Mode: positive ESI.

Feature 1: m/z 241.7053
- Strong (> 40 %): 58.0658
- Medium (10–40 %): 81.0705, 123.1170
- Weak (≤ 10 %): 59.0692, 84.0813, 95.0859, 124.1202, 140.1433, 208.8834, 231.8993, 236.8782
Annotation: No confident formula. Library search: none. Collision energy 30.

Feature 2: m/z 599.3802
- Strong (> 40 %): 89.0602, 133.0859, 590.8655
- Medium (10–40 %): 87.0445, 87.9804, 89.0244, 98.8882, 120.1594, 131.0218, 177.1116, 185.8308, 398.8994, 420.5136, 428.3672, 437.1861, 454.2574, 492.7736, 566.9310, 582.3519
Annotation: By mass alone: 133.0859 C6H13O3+, 89.0602 C4H9O2+, 87.0445 C4H7O2+. No confident formula. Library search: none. Collision energy 30.

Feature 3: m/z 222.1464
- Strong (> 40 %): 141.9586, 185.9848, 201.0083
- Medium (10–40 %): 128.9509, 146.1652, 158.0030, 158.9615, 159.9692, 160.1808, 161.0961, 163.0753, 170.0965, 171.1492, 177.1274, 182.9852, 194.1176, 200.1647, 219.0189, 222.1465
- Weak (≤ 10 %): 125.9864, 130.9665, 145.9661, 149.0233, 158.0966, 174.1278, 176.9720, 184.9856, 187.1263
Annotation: Ion formula C11H21NNaO2+; adduct and structure open. This ion alone may not settle the call. Some main peaks are unassigned, so the spectrum may be mixed.

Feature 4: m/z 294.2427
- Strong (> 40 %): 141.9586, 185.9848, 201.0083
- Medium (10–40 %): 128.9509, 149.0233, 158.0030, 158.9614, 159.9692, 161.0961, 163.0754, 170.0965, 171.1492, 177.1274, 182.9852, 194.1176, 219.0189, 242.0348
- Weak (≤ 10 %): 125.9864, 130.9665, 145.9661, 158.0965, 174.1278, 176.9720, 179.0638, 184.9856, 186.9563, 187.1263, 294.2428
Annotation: Ion formula C18H32NO2+; adduct and structure open. This scan alone may not settle the call. Some main peaks are unassigned, so the spectrum may be mixed.

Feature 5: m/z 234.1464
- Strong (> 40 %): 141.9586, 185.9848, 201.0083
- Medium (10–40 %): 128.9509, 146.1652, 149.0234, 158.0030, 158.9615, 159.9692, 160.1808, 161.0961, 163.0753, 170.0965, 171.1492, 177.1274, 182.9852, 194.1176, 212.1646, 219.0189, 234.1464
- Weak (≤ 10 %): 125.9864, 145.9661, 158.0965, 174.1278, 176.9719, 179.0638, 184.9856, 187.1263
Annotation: Ion formula C12H21NNaO2+; adduct and structure open. This ion alone may not settle the call. Some main peaks are unassigned, so the spectrum may be mixed.

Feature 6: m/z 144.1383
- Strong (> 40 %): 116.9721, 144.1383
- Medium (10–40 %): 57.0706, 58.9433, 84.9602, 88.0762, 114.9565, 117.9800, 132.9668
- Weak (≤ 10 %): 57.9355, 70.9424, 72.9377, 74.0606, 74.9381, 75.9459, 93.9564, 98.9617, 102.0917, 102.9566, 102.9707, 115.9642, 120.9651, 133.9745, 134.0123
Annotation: Ion formula C8H18NO+; adduct and structure open. Some main peaks are unassigned, so the spectrum may be mixed. Collision energy 30.

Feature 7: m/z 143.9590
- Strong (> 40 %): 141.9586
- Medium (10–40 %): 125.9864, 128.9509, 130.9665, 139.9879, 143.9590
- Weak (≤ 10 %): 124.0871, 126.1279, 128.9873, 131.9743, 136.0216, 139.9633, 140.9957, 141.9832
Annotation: Likely inorganic or metal-containing ion.

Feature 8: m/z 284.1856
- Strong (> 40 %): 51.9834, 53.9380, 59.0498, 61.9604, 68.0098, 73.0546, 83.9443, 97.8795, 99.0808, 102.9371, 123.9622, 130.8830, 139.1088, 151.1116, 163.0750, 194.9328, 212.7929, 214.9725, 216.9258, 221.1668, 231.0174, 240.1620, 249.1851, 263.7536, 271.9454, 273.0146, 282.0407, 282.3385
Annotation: Best ion formula, uncertain: C15H26NO4+. Some main peaks are unassigned, so the spectrum may be mixed. Collision energy 30.
